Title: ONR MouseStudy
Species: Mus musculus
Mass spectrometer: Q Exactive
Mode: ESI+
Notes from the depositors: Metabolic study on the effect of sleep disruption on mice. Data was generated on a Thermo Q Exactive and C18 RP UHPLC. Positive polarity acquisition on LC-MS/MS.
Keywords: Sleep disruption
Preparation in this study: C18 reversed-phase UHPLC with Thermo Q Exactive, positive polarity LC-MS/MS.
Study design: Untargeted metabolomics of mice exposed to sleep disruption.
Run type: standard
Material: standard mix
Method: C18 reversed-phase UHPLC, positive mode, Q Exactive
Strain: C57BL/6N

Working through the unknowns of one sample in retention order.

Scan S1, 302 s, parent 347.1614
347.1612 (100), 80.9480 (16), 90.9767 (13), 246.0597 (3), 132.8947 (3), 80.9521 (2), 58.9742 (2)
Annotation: Tentative composition C18H28KO4+. Another ion of the same compound would help confirm this.

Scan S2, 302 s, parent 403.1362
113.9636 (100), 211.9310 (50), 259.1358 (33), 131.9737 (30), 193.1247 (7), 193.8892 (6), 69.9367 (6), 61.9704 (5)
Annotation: Likely iron adduct ion: FeC16H31N2O4S+. (p = 0.83)

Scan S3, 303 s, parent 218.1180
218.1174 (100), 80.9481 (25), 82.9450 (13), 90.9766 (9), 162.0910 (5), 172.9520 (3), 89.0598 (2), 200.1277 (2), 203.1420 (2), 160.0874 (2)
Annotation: Not annotated.

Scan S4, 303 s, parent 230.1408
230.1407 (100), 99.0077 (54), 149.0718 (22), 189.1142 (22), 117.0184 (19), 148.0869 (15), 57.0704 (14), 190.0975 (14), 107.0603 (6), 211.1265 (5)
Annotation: Tentative composition C12H16N5+. A better scan would help confirm this.

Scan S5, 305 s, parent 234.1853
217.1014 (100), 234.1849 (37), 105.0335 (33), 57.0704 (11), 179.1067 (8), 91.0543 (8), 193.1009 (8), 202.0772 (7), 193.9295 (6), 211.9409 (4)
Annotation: Tentative composition C15H24NO+. Some main peaks are unassigned, so the spectrum may be mixed.

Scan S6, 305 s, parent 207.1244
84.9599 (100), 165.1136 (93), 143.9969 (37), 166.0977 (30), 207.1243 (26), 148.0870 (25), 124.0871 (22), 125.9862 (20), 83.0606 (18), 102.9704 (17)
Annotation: Composition C10H15N4O+; not identified further.

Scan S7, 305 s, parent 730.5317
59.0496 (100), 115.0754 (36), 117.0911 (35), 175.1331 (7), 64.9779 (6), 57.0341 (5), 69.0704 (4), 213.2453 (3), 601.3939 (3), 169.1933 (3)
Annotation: Tentative composition C36H76NO13+. (p = 0.67).
Assigned peaks: m/z 175.1331 C9H19O3+ | m/z 117.0911 C6H13O2+ | m/z 115.0754 C6H11O2+ | m/z 59.0496 C3H7O+ | m/z 57.0341 C3H5O+
Chance of each structure for C36H72O13 [M+NH4]+: CC(O)COC(C)COC(C)COC(C)COC(C)COC(C)COC(C)COC(C)COC(C)COC(C)COC(C)COCC1CO1 (in silico), p=0.12 | other, p=0.88

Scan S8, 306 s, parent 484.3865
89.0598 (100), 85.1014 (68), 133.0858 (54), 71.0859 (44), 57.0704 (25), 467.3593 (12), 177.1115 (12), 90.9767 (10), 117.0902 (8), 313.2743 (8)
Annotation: [M+NH4]+ of C24H50O8; a weak lead is CCCCCCCCCCOCCOCCOCCOCCOCCOCCOCCO or something close to it. Likely class: Organooxygen compounds. (p = 0.66).
Assigned peaks: m/z 467.3593 C24H51O8+ (NH3 lost) | m/z 177.1115 C8H17O4+ | m/z 133.0858 C6H13O3+ | m/z 117.0902 C6H13O2+ | m/z 89.0598 C4H9O2+ | m/z 85.1014 C6H13+ | m/z 71.0859 C5H11+ | m/z 57.0704 C4H9+
Chance of each structure for C24H50O8 [M+NH4]+: CCCCCCCCCCOCCOCCOCCOCCOCCOCCOCCO, p=0.66 | CC(C)CCCCCCCOCCOCCOCCOCCOCCOCCOCCO, p=0.03 | other, p=0.31

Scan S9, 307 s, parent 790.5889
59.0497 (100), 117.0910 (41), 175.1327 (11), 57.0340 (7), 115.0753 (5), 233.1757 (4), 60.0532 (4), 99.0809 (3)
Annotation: [M+NH4]+ of C39H80O14, probably CC(O)COC(C)COC(C)COC(C)COC(C)COC(C)COC(C)COC(C)COC(C)COC(C)COC(C)COC(C)COC(C)CO. Likely class: Organooxygen compounds. (p = 0.77).
Assigned peaks: m/z 233.1757 C12H25O4+ | m/z 175.1327 C9H19O3+ | m/z 117.0910 C6H13O2+ | m/z 115.0753 C6H11O2+ | m/z 59.0497 C3H7O+ | m/z 57.0340 C3H5O+
Chance of each structure for C39H80O14 [M+NH4]+: CC(O)COC(C)COC(C)COC(C)COC(C)COC(C)COC(C)COC(C)COC(C)COC(C)COC(C)COC(C)COC(C)CO, p=0.77 | other, p=0.23

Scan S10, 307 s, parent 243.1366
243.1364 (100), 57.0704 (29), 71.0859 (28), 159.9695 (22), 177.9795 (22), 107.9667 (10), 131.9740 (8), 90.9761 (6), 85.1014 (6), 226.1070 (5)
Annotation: Composition C14H20NaO2+; not identified further. Another ion of the same compound would help confirm this.

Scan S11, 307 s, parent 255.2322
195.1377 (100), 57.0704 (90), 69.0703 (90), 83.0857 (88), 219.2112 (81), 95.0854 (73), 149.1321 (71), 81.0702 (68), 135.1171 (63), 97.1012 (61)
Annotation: Composition C16H31O2+; not identified further. Likely class: Fatty Acyls. (p = 1.00).
Assigned peaks: m/z 219.2112 C16H27+ (2 H2O lost) | m/z 135.1171 C10H15+ | m/z 97.1012 C7H13+ | m/z 95.0854 C7H11+ | m/z 83.0857 C6H11+ | m/z 81.0702 C6H9+ | m/z 69.0703 C5H9+ | m/z 57.0704 C4H9+

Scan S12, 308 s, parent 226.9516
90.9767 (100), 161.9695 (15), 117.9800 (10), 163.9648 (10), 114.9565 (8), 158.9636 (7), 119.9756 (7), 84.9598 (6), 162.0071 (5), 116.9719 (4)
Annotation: Reads as inorganic or metal-containing ion. (p = 0.80)

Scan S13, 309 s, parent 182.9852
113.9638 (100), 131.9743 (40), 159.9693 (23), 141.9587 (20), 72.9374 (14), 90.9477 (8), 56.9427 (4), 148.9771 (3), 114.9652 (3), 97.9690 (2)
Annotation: Reads as inorganic or metal-containing ion. (p = 0.80)

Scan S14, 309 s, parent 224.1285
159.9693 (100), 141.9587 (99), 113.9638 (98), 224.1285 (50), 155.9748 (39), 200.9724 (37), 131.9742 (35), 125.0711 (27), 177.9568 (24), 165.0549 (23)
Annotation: Tentative composition C12H18NO3+. This spectrum alone may not be enough to confirm it. Some main peaks are unassigned, so the spectrum may be mixed.

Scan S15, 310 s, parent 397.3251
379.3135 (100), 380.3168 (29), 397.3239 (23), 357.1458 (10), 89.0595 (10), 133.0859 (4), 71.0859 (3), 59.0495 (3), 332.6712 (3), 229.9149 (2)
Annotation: Precursor loses H2O to 379.3135. Candidate ion formulas, none certain: C23H45N2OS+ (score 0.11, explains 40%).
